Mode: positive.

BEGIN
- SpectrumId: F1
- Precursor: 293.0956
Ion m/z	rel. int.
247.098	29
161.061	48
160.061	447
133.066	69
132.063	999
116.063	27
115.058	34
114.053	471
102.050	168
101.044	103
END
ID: Ion formula C10H17N2O8+; adduct and structure open. A better scan would help confirm this. Eluted at 3.3 min.

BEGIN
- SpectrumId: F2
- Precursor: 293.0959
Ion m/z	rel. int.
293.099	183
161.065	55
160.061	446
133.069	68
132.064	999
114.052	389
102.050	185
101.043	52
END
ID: Likely EDTA, O=C(O)CN(CCN(CC(=O)O)CC(=O)O)CC(=O)O (C10H16N2O8, [M+H]+). Class: Carboxylic acids and derivatives. A better scan would help confirm this. Eluted at 2.3 min.
Peak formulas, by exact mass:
  293.099 precursor
  160.061 C6H10NO4+ from *CCN(CC(=O)O)CC(=O)O
  132.064 C5H10NO3+
Structure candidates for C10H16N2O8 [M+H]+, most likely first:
  0.80 EDTA, O=C(O)CN(CCN(CC(=O)O)CC(=O)O)CC(=O)O
  0.20 not listed

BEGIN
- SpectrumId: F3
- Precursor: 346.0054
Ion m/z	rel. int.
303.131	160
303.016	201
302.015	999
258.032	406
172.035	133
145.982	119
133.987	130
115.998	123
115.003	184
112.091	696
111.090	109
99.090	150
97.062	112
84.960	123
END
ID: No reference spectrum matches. Formula: undetermined. Losses from the precursor: CO2 to 302.015. Small ions: 115.003 C4H3O4+. Eluted at 0.3 min.

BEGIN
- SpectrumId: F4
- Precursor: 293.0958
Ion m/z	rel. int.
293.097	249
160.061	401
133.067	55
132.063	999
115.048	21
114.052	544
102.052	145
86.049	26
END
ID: Ion formula C10H17N2O8+; adduct and structure open. A better scan would help confirm this. Eluted at 3.2 min.

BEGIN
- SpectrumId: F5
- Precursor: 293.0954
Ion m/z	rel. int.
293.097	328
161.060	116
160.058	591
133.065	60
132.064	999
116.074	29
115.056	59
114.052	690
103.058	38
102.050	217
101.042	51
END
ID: Ion formula C10H17N2O8+; adduct and structure open. A better scan would help confirm this. Eluted at 3.3 min.

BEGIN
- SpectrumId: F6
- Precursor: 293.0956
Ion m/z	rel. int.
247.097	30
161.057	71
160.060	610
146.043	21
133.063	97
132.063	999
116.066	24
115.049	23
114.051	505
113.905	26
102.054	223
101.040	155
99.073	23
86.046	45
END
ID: Ion formula probably C10H17N2O8+. The call may need more than this one scan. Eluted at 3.5 min.

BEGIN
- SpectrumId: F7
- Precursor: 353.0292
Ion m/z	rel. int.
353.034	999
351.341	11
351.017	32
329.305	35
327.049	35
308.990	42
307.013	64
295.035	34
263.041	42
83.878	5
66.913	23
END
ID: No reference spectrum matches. Tentative formulas, best first: C15H18BrN2OS+ (49% of fragment height). Eluted at 1.6 min.

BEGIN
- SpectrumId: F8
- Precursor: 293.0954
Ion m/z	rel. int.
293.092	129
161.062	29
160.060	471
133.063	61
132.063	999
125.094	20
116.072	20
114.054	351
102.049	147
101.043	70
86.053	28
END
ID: Ion formula C10H17N2O8+; adduct and structure open. A better scan would help confirm this. Eluted at 3.4 min.

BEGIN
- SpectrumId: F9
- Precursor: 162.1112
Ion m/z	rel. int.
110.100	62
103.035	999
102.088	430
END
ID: Ion formula C7H16NO3+; adduct and structure open. Much of the strong signal is not assigned to this ion. Eluted at 1.3 min.

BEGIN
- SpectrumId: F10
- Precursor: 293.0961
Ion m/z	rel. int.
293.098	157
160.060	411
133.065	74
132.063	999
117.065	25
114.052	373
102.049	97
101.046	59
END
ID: Ion formula C10H17N2O8+; adduct and structure open. A better scan would help confirm this. Eluted at 3.5 min.

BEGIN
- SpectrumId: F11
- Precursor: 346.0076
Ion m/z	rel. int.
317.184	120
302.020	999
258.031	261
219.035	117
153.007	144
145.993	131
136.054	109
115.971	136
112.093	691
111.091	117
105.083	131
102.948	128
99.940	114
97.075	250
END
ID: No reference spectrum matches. Formula: undetermined. Losses from the precursor: CO2 to 302.020. Small ions: 111.091 C6H11N2+, 97.075 C5H9N2+. Eluted at 0.5 min.

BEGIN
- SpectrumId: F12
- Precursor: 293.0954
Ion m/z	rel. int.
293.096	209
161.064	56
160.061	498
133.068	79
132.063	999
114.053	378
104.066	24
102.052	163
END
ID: Ion formula C10H17N2O8+; adduct and structure open. A better scan would help confirm this. Eluted at 2.0 min.

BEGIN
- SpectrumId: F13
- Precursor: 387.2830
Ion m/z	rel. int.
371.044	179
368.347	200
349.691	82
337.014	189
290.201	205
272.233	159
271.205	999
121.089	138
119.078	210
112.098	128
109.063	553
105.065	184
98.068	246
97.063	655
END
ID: [M+H]+ of C25H38O3; a weak lead is testosterone 4-methylvalerate, CC(C)CCC(=O)OC1CCC2C3CCC4=CC(=O)CCC4(C)C3CCC12C or something close to it. Class: Steroids and steroid derivatives. A better scan would help confirm this. Eluted at 0.6 min.
Peak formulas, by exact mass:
  290.201 C22H26+•
  271.205 C19H27O+
  109.063 C7H9O+
  97.063 C6H9O+
Structure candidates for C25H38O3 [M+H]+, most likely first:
  0.35 testosterone 4-methylvalerate, CC(C)CCC(=O)OC1CCC2C3CCC4=CC(=O)CCC4(C)C3CCC12C
  0.13 Testosterone caproate, CCCCCC(=O)OC1CCC2C3CCC4=CC(=O)CCC4(C)C3CCC12C
  0.07 CC(C)(C)CC(=O)OC1CCC2C3CCC4=CC(=O)CCC4(C)C3CCC12C
  0.03 CC12CCC(=O)C=C1CCC1C2CCC2(C)C(CCCCCC(=O)O)CCC12
  0.03 CC(CCCC(=O)O)C1CCC2C3CCC4=CC(=O)CCC4(C)C3CCC12C
  0.39 not listed

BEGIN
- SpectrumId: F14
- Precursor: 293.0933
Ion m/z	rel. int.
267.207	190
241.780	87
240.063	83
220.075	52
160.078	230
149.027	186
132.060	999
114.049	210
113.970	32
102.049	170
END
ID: Likely formula C10H16N2O8 ([M+H]+, ion C10H17N2O8+). Much of the strong signal is not assigned to this ion. Eluted at 1.0 min.

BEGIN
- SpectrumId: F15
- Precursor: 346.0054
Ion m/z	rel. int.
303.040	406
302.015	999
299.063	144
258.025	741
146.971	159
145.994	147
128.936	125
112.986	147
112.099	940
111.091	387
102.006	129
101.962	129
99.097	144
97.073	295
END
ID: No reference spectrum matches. Formula: undetermined. Losses from the precursor: CO2 to 302.015. Small ions: 111.091 C6H11N2+. Eluted at 0.2 min.

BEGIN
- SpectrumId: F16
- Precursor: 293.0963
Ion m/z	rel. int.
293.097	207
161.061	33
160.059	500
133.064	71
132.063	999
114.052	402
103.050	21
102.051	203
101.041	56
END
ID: Ion formula C10H17N2O8+; adduct and structure open. A better scan would help confirm this. Eluted at 2.7 min.

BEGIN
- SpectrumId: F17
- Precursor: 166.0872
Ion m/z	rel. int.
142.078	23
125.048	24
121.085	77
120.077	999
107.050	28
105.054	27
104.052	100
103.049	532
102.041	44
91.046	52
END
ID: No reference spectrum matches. Formula: undetermined. Eluted at 2.7 min.

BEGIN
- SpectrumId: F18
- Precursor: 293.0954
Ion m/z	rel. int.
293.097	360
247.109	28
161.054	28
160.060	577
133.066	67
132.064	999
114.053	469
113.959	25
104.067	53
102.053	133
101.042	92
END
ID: Likely EDTA, O=C(O)CN(CCN(CC(=O)O)CC(=O)O)CC(=O)O (C10H16N2O8, [M+H]+). Class: Carboxylic acids and derivatives. A better scan would help confirm this. Eluted at 3.0 min.
Peak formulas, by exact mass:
  293.097 precursor
  160.060 C6H10NO4+ from *CCN(CC(=O)O)CC(=O)O
  132.064 C5H10NO3+
Structure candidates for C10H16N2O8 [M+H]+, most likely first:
  0.88 EDTA, O=C(O)CN(CCN(CC(=O)O)CC(=O)O)CC(=O)O
  0.12 not listed

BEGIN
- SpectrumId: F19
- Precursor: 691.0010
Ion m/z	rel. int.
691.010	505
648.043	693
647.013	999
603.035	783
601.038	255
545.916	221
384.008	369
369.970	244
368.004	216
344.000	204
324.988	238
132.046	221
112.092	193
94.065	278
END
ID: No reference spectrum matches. Formula: undetermined. Losses from the precursor: CO2 to 647.013. Small ions: 94.065 C6H8N+. Eluted at 2.9 min.

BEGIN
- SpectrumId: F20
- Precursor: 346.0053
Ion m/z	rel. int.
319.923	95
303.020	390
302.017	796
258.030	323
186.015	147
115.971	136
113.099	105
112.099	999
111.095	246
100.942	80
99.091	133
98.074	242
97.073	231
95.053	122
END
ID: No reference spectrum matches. Formula: undetermined. Losses from the precursor: CO2 to 302.017. Small ions: 99.091 C5H11N2+. Eluted at 3.4 min.

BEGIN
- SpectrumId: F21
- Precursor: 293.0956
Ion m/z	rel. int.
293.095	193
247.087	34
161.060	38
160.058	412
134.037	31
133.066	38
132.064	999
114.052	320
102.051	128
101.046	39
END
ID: Ion formula C10H17N2O8+; adduct and structure open. A better scan would help confirm this. Eluted at 3.0 min.

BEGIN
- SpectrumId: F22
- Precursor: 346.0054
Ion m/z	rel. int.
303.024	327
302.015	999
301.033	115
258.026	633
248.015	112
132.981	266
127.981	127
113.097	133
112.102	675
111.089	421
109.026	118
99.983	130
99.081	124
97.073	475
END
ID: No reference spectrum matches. Formula: undetermined. Losses from the precursor: CO2 to 302.015. Small ions: 99.081 C6H11O+. Eluted at 0.6 min.

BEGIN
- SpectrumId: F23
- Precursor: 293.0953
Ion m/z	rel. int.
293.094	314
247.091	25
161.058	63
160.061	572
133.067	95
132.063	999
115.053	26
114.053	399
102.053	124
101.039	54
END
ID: Ion formula C10H17N2O8+; adduct and structure open. A better scan would help confirm this. Eluted at 3.1 min.

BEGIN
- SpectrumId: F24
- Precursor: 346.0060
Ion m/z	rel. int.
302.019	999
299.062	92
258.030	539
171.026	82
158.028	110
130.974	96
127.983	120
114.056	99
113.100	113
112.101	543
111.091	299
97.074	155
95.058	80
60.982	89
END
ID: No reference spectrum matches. Formula: undetermined. Losses from the precursor: CO2 to 302.019. Small ions: 111.091 C6H11N2+. Eluted at 0.5 min.

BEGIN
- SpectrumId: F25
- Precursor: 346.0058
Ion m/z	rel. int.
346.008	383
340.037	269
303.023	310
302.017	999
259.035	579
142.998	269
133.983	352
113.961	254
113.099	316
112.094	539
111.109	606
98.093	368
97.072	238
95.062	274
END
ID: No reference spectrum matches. Formula: undetermined. Losses from the precursor: CO2 to 302.017. Small ions: 142.998 C5H3O5+. Eluted at 0.2 min.

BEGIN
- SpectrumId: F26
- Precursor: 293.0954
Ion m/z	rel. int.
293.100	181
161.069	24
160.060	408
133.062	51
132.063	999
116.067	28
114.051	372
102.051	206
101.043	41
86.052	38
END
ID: Ion formula C10H17N2O8+; adduct and structure open. A better scan would help confirm this. Eluted at 2.7 min.

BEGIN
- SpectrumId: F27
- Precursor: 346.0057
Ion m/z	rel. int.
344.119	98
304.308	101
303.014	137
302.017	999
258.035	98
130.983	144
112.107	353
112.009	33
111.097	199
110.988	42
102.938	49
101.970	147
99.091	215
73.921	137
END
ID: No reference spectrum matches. Formula: undetermined. Losses from the precursor: CO2 to 302.017. Small ions: 99.091 C5H11N2+. Eluted at 0.6 min.

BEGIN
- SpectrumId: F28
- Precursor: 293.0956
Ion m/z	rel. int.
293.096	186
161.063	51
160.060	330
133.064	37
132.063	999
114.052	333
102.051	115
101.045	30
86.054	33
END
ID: Ion formula C10H17N2O8+; adduct and structure open. A better scan would help confirm this. Eluted at 2.5 min.

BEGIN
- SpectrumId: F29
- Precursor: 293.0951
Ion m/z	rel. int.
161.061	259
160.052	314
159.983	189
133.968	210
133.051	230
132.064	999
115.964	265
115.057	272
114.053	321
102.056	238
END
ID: Ion formula C10H17N2O8+; adduct and structure open. A better scan would help confirm this. Eluted at 0.8 min.

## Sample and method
Organism or sample type: Homo sapiens
Mass spectrometer: micrOTOF-Q II
Study design: Metabolomics and lipidomics of cells infected with SARS-CoV-2 to find biomarkers of the inflammatory condition.
Method: HPLC-MS, micrOTOF-Q II
Title: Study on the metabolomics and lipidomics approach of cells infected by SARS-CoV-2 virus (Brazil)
